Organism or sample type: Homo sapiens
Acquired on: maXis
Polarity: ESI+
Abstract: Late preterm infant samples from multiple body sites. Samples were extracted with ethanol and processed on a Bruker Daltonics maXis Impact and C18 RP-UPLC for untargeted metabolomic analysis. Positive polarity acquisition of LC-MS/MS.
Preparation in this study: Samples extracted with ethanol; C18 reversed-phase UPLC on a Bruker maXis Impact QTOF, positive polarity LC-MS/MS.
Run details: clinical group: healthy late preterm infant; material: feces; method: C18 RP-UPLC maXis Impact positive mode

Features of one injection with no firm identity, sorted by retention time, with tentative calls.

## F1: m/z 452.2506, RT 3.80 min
Dominant (> 60 %):
295.2075
Major (25–60 %):
157.1027 [C12H13+]	159.1178 [C12H15+]	211.1489 [C16H19+]	277.1972	313.2188	327.1808 [C21H27OS+]	435.2245 [C24H35O5S+ loss of NH3]	450.2471
Minor (5–25 %):
122.0283 [C3H8NO2S+]	131.0856 [C10H11+]	133.1024 [C10H13+]	145.1027 [C11H13+]	149.0616	155.0865 [C12H11+]	169.1026 [C13H13+]	171.1175 [C13H15+]	173.1334 [C13H17+]	183.1173 [C14H15+]	197.1364 [C12H21S+]	209.1331 [C16H17+]	215.1814	221.1319 [C17H17+]	225.1645 [C17H21+]	235.1500	237.1643 [C18H21+]	249.1646	251.1814	253.1608	253.1959 [C19H25+]	293.1930	296.2099	328.1837	345.1906 [C21H29O2S+]	434.2404 [C24H36NO4S+ loss of H2O]	452.2545
Result: Ion formula probably C24H38NO5S+.

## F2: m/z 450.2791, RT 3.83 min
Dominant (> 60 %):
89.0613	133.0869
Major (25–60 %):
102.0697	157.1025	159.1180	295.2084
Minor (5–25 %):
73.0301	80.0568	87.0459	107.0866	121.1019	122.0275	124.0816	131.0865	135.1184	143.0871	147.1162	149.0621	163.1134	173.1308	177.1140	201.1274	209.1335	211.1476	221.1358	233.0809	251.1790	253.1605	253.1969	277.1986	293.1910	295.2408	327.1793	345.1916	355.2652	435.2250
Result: Small ions: 135.1184 C10H15+, 107.0866 C8H11+, 89.0613 C4H9O2+, 87.0459 C4H7O2+, 73.0301 C3H5O2+. Commonly read as 89.0613 (polyethylene glycol unit), though other structures fit.

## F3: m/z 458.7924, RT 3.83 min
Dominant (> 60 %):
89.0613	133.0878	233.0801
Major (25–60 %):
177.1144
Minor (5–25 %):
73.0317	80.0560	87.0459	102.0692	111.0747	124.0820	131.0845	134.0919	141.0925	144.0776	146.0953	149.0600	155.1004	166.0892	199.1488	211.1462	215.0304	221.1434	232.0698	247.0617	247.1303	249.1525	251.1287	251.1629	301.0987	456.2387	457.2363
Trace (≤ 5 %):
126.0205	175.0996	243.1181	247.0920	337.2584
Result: Small ions: 89.0613 C4H9O2+, 87.0459 C4H7O2+. Commonly read as 89.0613 (polyethylene glycol unit), though other structures fit.

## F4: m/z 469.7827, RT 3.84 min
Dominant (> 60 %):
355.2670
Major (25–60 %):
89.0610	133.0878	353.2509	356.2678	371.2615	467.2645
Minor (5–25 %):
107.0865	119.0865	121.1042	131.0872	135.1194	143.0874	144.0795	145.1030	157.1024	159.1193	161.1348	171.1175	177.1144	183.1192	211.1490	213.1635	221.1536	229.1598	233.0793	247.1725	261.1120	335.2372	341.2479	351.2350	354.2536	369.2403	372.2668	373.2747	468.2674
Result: Small ions: 107.0865 C8H11+, 89.0610 C4H9O2+. Commonly read as 89.0610 (polyethylene glycol unit), though other structures fit.

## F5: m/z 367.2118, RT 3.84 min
Dominant (> 60 %):
367.2122 [C20H31O6+ (precursor)]
Major (25–60 %):
251.1268 [C14H19O4+]	349.2001 [C20H29O5+ loss of H2O]	365.1960
Minor (5–25 %):
167.0702 [C9H11O3+]	215.0245	249.1451	293.1394 [C16H21O5+ loss of C4H10O]	350.2017	365.1404
Trace (≤ 5 %):
99.0448 [C5H7O2+]	105.0333 [C7H5O+]	109.0638 [C7H9O+]	121.0653 [C8H9O+]	125.0625	133.1045	135.0821 [C9H11O+]	137.1014	139.0753 [C8H11O2+]	145.1030 [C11H13+]	149.0590 [C9H9O2+]	149.0969 [C10H13O+]	153.0921 [C9H13O2+]	161.1351	173.0937	197.0151	207.1003 [C12H15O3+]	233.1138	251.0840	252.1297	265.1434 [C15H21O4+]	267.0553	291.1233	291.1586 [C17H23O4+ loss of C3H8O2]	309.1161	309.1693 [C17H25O5+ loss of C3H6O]
Result: Ion formula probably C20H31O6+.

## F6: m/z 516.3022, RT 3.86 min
Dominant (> 60 %):
126.0232 [C2H8NO3S+]	135.1184 [C10H15+]	193.1597 [C13H21O+]	305.1380	462.2709 [C26H40NO4S+ loss of 3 H2O]
Major (25–60 %):
109.1021 [C8H13+]	133.1024 [C10H13+]	159.1182 [C12H15+]	175.1482 [C13H19+]	208.0654 [C7H14NO4S+]	211.1701 [C13H23O2+]	335.2397	337.2563	463.2747
Minor (5–25 %):
119.0869 [C9H11+]	121.1024 [C9H13+]	127.0394 [C6H7O3+]	137.0967 [C9H13O+]	145.1035	147.1181 [C11H15+]	149.1340 [C11H17+]	151.1474 [C11H19+]	161.1339 [C12H17+]	187.1493 [C14H19+]	191.1445 [C13H19O+]	199.1493 [C15H19+]	213.1657	227.1466 [C13H23OS+]	229.1593 [C16H21O+]	271.2086	319.2440	338.2626	353.2548	355.2639	460.2515	478.2696
Result: Tentatively Taurocholic acid, CC(CCC(=O)NCCS(=O)(=O)O)C1CCC2C3C(O)CC4CC(O)CCC4(C)C3CC(O)C12C or a related isomer (C26H45NO7S, [M+H]+).

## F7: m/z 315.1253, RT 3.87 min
Dominant (> 60 %):
149.0608 [C9H9O2+]
Major (25–60 %):
105.0349 [C7H5O+ benzoyl]	156.0778
Minor (5–25 %):
92.0514	108.0458	150.0645	154.0623	157.0804	158.0093	158.0827	245.1045	313.0821
Trace (≤ 5 %):
93.0553	106.0393	109.0493	155.0699 [C8H11O3+]	156.0131	157.0150	173.0592 [C11H9O2+]	220.0208
Result: Likely Diethylene glycol dibenzoate, O=C(OCCOCCOC(=O)c1ccccc1)c1ccccc1 (C18H18O5, [M+H]+).
Ranked candidates for C18H18O5 [M+H]+: 89% Diethylene glycol dibenzoate, O=C(OCCOCCOC(=O)c1ccccc1)c1ccccc1 | 11% other

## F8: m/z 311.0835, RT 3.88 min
Dominant (> 60 %):
156.0783 [C6H10N3O2+]
Major (25–60 %):
108.0456 [C6H6NO+]	156.0128 [C6H6NO2S+]
Minor (5–25 %):
92.0511 [C6H6N+]	154.0624 [C6H8N3O2+]	155.0700 [C8H11O3+]	157.0809	173.0599	218.0246 [C6H8N3O4S+ loss of C6H7N]	245.1051 [C12H13N4O2+ loss of H2O2S]	311.0834 [C12H15N4O4S+ (precursor)]
Trace (≤ 5 %):
110.0613	127.0512 [C5H7N2O2+]	141.0544	230.0817
Result: Likely Sulfadimethoxine, COc1cc(NS(=O)(=O)c2ccc(N)cc2)nc(OC)n1 (C12H14N4O4S, [M+H]+). Likely class: Benzene and substituted derivatives.
Ranked candidates for C12H14N4O4S [M+H]+: 79% Sulfadimethoxine, COc1cc(NS(=O)(=O)c2ccc(N)cc2)nc(OC)n1 | 9% sulphamoprine, COc1cc(OC)nc(NS(=O)(=O)c2ccc(N)cc2)n1 | 5% Sulfadoxine, COc1ncnc(NS(=O)(=O)c2ccc(N)cc2)c1OC | 7% other

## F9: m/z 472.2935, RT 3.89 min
Dominant (> 60 %):
89.0613 [C4H9O2+]	133.0871 [C6H13O3+]	233.0791 [C13H13O4+]
Major (25–60 %):
102.0689	124.0820	261.1107	265.1426 [C15H21O4+]	470.3113
Minor (5–25 %):
73.0303 [C3H5O2+]	80.0559	87.0468	93.0717 [C7H9+]	107.0878	131.0869 [C10H11+]	145.1028 [C11H13+]	146.0984 [C10H12N+]	147.0832	149.0954 [C10H13O+]	155.1014	159.0802 [C11H11O+]	159.1183 [C12H15+]	161.1040	169.0999 [C13H13+]	177.1161	262.1167	263.0904	263.1280	267.0576	297.2257 [C21H29O+]	353.2485	354.2547	355.2665	409.2894	455.1967	469.2874	470.2617
Result: Ion formula probably C24H42NO8+. A better scan would help confirm this.

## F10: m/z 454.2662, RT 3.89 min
Dominant (> 60 %):
186.0597 [C8H12NO2S+]	253.1968	279.2125	297.2239
Major (25–60 %):
133.1034	140.0544	145.1030 [C11H13+]	147.1181 [C11H15+]	157.1017 [C12H13+]	159.1184 [C12H15+]	171.1176 [C13H15+]	211.1503	271.2070
Minor (5–25 %):
107.0871 [C8H11+]	119.0848 [C9H11+]	131.0873 [C10H11+]	155.0867 [C12H11+]	163.1132 [C11H15O+]	175.1135 [C12H15O+]	177.1274 [C12H17O+]	183.1179 [C14H15+]	185.1344	197.1348	199.1503	209.1341	213.1645 [C16H21+]	223.1501	229.1609	254.1997	280.2177	298.2266	311.1850	329.1964 [C21H29OS+]	418.2449 [C24H36NO3S+ loss of 2 H2O]	436.2561 [C24H38NO4S+ loss of H2O]	451.2341
Result: Ion C24H40NO5S+, likely [M+H]+ of C24H39NO5S; structure open. Likely class: Steroids and steroid derivatives.

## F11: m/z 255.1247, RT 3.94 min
Dominant (> 60 %):
105.0350 [C7H5O+ benzoyl]	149.0609 [C9H9O2+]
Minor (5–25 %):
106.0386	121.0309	150.0650	151.0739	169.0886
Trace (≤ 5 %):
95.0515	95.0875 [C7H11+]	109.1027	155.1084
Result: Likely 2-[2-(2-hydroxyethoxy)ethoxy]ethyl benzoate, O=C(OCCOCCOCCO)c1ccccc1 (C13H18O5, [M+H]+).
Ranked candidates for C13H18O5 [M+H]+: 78% 2-[2-(2-hydroxyethoxy)ethoxy]ethyl benzoate, O=C(OCCOCCOCCO)c1ccccc1 | 22% other

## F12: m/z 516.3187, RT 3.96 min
Dominant (> 60 %):
89.0619	133.0869 [C6H13O3+]	135.1183 [C10H15+]	193.1607 [C13H21O+]	211.1706 [C13H23O2+]	305.1387
Major (25–60 %):
109.1029 [C8H13+]	126.0237	175.1499 [C13H19+]	177.1150	337.2552 [C24H33O+]	462.2722 [C22H40NO9+ loss of C4H6]
Minor (5–25 %):
80.0574	95.0869 [C7H11+]	102.0689	107.0881	119.0860 [C9H11+]	123.0818 [C8H11O+]	124.0818	127.0403 [C6H7O3+]	137.0976 [C9H13O+]	147.1176 [C11H15+]	151.1138 [C10H15O+]	151.1490 [C11H19+]	157.1036	159.1179 [C12H15+]	208.0648	213.1635 [C16H21+]	227.1436 [C16H19O+]	306.1431	307.1550	319.2432 [C24H31+]	335.2395 [C24H31O+]	415.3269	463.2767	480.2847
Result: Ion formula probably C26H46NO9+. A better scan would help confirm this.

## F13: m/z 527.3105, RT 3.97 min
Dominant (> 60 %):
89.0615 [C4H9O2+]	133.0873 [C6H13O3+]
Major (25–60 %):
177.1130 [C8H17O4+]
Minor (5–25 %):
102.0695	105.0349 [C7H5O+]	107.0857 [C8H11+]	121.1044	124.0832	126.0226	134.0912	135.0827 [C9H11O+]	137.0632	144.0782	146.0956	149.0609 [C9H9O2+]	155.1021	159.1185 [C12H15+]	161.1328 [C12H17+]	166.0913	173.1332 [C13H17+]	175.1003	181.0510 [C9H9O4+]	189.0910 [C12H13O2+]	208.0677	209.1316 [C16H17+]	221.1418	223.1507 [C17H19+]	267.1673	269.1887 [C19H25O+]	283.1704 [C19H23O2+]	287.2036 [C19H27O2+]	319.1532	349.2235 [C17H33O7+]	393.2817 [C20H41O7+]	411.2911	525.2773
Result: Ion formula probably C24H47O12+.

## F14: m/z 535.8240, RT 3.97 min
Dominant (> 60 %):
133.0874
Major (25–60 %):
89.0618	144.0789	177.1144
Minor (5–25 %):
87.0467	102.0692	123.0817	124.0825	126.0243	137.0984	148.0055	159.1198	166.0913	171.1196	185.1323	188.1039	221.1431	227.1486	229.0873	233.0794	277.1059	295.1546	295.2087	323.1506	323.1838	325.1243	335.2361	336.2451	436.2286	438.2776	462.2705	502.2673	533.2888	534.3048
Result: Small ions: 137.0984 C9H13O+, 89.0618 C4H9O2+. Commonly read as 89.0618 (polyethylene glycol unit), though other structures fit.

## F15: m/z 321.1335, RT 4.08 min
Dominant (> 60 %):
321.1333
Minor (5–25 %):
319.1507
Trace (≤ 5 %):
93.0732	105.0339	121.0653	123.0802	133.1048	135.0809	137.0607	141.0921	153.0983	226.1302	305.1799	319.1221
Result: Ion formula probably C17H21O6+. A better scan would help confirm this.

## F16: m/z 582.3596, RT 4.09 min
Dominant (> 60 %):
89.0617	133.0874
Major (25–60 %):
102.0694	124.0833	126.0231	177.1127	267.1597 [C15H23O4+]	579.3516
Minor (5–25 %):
73.0311	80.0569	87.0469	90.0655	105.0699 [C8H9+]	107.0896	123.0812 [C8H11O+]	128.0185	146.0960 [C10H12N+]	147.1209	155.1022	166.0910	173.0971 [C12H13O+]	173.1387	175.0916	197.1323 [C15H17+]	199.1277	265.1459 [C15H21O4+]	335.1813 [C26H23+]	337.1045	337.2562 [C24H33O+]	338.2596	373.1781 [C25H25O3+]	480.2772	481.2835	579.3192	579.8264	580.3173
Result: Ion formula probably C38H48NO4+. This ion alone may not settle the call.
